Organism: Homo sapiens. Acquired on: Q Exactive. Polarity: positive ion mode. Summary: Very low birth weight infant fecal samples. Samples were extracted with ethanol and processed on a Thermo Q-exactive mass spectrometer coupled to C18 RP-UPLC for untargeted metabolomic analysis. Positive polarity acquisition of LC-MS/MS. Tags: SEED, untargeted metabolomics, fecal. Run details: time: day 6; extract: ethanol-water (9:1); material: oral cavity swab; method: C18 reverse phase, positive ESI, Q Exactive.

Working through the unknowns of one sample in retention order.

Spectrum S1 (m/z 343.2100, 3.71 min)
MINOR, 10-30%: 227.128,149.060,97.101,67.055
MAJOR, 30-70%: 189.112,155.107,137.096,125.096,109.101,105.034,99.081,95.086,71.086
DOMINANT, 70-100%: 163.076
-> Ion C18H31O6+, likely [M+H]+ of C18H30O6; structure open. (p = 0.81).
Annotated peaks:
- 67.055 C5H7+
- 71.086 C5H11+
- 95.086 C7H11+
- 97.101 C7H13+
- 99.081 C6H11O+
- 105.034 C7H5O+
- 109.101 C8H13+
- 125.096 C8H13O+
- 137.096 C9H13O+
- 149.060 C9H9O2+
- 155.107 C9H15O2+
- 163.076 C10H11O2+
- 189.112 C9H17O4+
- 227.128 C12H19O4+

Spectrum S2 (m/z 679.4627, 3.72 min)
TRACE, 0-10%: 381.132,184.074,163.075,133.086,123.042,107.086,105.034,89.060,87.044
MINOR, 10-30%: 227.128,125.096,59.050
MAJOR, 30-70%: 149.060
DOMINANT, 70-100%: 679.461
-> [M+Na]+ of C33H68O12; best candidate, uncertain: PPG (11), CC(O)COC(C)COC(C)COC(C)COC(C)COC(C)COC(C)COC(C)COC(C)COC(C)COC(C)CO. This ion alone may not settle the call. (p = 0.56).
Annotated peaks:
- 59.050 C3H7O+
- 87.044 C4H7O2+
- 89.060 C4H9O2+
- 105.034 C7H5O+
- 107.086 C8H11+
- 125.096 C8H13O+
- 133.086 C6H13O3+
- 149.060 C9H9O2+
- 163.075 C10H11O2+
- 184.074 C9H12O4+•
- 227.128 C12H19O4+
- 679.461 precursor

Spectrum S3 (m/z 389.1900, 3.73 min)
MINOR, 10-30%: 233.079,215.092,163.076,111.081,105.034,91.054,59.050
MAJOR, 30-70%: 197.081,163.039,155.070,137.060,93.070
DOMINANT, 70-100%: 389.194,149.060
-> Fragments with one fitting formula: 93.070 C7H9+, 91.054 C7H7+, 59.050 C3H7O+. Commonly read as 91.054 (benzyl or tropylium), though other structures fit.

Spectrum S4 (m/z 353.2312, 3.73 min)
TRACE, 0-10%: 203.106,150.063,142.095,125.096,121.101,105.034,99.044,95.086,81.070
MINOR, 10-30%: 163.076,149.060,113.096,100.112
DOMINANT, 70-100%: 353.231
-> Ion C20H33O5+, likely [M+H]+ of C20H32O5; structure open. This scan alone may not settle the call. (p = 0.75).
Annotated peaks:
- 81.070 C6H9+
- 95.086 C7H11+
- 99.044 C5H7O2+
- 105.034 C7H5O+
- 113.096 C7H13O+
- 121.101 C9H13+
- 125.096 C8H13O+
- 149.060 C9H9O2+
- 163.076 C10H11O2+
- 353.231 precursor

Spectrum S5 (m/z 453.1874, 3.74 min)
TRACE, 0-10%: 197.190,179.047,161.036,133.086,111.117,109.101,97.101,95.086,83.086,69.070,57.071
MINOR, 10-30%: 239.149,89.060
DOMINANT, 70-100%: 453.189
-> Tentative composition C24H30NaO7+. This ion alone may not settle the call. (p = 0.69).
Annotated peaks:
- 57.071 C4H9+
- 69.070 C5H9+
- 83.086 C6H11+
- 95.086 C7H11+
- 97.101 C7H13+
- 109.101 C8H13+
- 111.117 C8H15+
- 179.047 C11H8NaO+
- 197.190 C13H25O+
- 239.149 C10H23O6+
- 453.189 precursor

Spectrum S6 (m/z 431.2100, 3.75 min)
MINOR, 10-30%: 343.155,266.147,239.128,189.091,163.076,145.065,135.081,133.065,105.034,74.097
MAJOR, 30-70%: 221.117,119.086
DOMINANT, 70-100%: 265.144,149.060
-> Fragments with one fitting formula: 119.086 C9H11+, 74.097 C4H12N+.

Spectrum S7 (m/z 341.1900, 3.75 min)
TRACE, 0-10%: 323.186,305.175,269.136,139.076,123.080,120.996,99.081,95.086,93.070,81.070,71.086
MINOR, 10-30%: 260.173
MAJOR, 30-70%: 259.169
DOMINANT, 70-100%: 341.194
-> Fragments with one fitting formula: 95.086 C7H11+, 93.070 C7H9+, 81.070 C6H9+, 71.086 C5H11+.

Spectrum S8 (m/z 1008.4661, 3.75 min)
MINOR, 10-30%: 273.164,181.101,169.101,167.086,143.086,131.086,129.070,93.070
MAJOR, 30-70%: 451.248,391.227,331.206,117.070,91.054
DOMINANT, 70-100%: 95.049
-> Fragments with one fitting formula: 169.101 C13H13+, 143.086 C11H11+, 131.086 C10H11+, 129.070 C10H9+, 117.070 C9H9+, 93.070 C7H9+, 91.054 C7H7+. Commonly read as 91.054 (benzyl or tropylium), though other structures fit.

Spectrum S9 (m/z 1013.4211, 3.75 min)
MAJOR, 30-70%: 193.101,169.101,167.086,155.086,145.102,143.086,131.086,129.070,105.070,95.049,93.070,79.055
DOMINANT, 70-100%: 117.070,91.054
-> Fragments with one fitting formula: 169.101 C13H13+, 155.086 C12H11+, 145.102 C11H13+, 143.086 C11H11+, 131.086 C10H11+, 129.070 C10H9+, 117.070 C9H9+, 105.070 C8H9+, 93.070 C7H9+, 91.054 C7H7+, 79.055 C6H7+. Commonly read as 91.054 (benzyl or tropylium), though other structures fit.

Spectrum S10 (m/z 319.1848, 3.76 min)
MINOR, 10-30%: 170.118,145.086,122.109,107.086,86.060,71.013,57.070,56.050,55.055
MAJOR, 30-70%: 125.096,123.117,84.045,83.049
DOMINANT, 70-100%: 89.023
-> Tentative composition C14H27N2O6+. This ion alone may not settle the call. (p = 0.51).
Annotated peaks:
- 55.055 C4H7+
- 56.050 C3H6N+
- 57.070 C4H9+
- 71.013 C3H3O2+
- 83.049 C5H7O+
- 84.045 C4H6NO+
- 86.060 C4H8NO+
- 89.023 C3H5O3+
- 107.086 C8H11+
- 123.117 C9H15+
- 125.096 C8H13O+
- 145.086 C7H13O3+
- 170.118 C9H16NO2+

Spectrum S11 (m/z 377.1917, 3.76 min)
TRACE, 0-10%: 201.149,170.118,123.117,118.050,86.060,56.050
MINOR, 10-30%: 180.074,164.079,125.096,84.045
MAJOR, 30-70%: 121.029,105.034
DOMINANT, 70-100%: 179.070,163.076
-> Fragments with one fitting formula: 123.117 C9H15+, 118.050 C4H8NO3+, 86.060 C4H8NO+, 84.045 C4H6NO+, 56.050 C3H6N+.

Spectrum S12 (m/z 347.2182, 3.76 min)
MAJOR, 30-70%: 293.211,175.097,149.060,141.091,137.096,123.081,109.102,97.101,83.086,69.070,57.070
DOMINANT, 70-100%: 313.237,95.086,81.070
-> Ion C19H32NaO4+, likely [M+Na]+ of C19H32O4; structure open. This scan alone may not settle the call. (p = 0.75).
Annotated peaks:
- 57.070 C4H9+
- 69.070 C5H9+
- 81.070 C6H9+
- 83.086 C6H11+
- 95.086 C7H11+
- 97.101 C7H13+
- 109.102 C8H13+
- 123.081 C8H11O+
- 137.096 C9H13O+
- 141.091 C8H13O2+
- 149.060 C9H9O2+
- 175.097 C8H15O4+
- 293.211 C18H29O3+

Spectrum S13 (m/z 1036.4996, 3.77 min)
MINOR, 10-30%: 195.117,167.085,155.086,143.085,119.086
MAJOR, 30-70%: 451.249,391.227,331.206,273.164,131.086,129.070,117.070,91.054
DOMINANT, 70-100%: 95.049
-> Fragments with one fitting formula: 155.086 C12H11+, 143.085 C11H11+, 131.086 C10H11+, 129.070 C10H9+, 119.086 C9H11+, 117.070 C9H9+, 91.054 C7H7+. Commonly read as 91.054 (benzyl or tropylium), though other structures fit.

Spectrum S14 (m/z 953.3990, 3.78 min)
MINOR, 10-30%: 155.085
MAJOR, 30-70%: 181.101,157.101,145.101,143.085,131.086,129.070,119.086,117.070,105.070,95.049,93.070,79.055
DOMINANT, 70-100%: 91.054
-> Fragments with one fitting formula: 157.101 C12H13+, 155.085 C12H11+, 145.101 C11H13+, 143.085 C11H11+, 131.086 C10H11+, 129.070 C10H9+, 119.086 C9H11+, 117.070 C9H9+, 105.070 C8H9+, 93.070 C7H9+, 91.054 C7H7+, 79.055 C6H7+. Commonly read as 91.054 (benzyl or tropylium), though other structures fit.

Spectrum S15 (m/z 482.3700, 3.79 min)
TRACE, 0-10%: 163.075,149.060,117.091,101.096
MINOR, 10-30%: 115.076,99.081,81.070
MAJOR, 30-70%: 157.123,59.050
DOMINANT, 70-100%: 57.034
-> Ion C24H52NO8+, likely [M+NH4]+ of C24H48O8; structure open. (p = 0.86).
Annotated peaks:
- 57.034 C3H5O+
- 59.050 C3H7O+
- 81.070 C6H9+
- 99.081 C6H11O+
- 101.096 C6H13O+
- 115.076 C6H11O2+
- 117.091 C6H13O2+
- 149.060 C9H9O2+
- 157.123 C9H17O2+
- 163.075 C10H11O2+
Structure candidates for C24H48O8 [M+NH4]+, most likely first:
- C=CCOCC(C)OCC(C)OCC(C)OCC(C)OCC(C)OCC(C)OCC(C)O (in silico) 0.10
- 1,5,9,13,17,21,25,29-octaoxacyclodotriacontane, C1COCCCOCCCOCCCOCCCOCCCOCCCOCCCOC1 0.08
- other 0.82
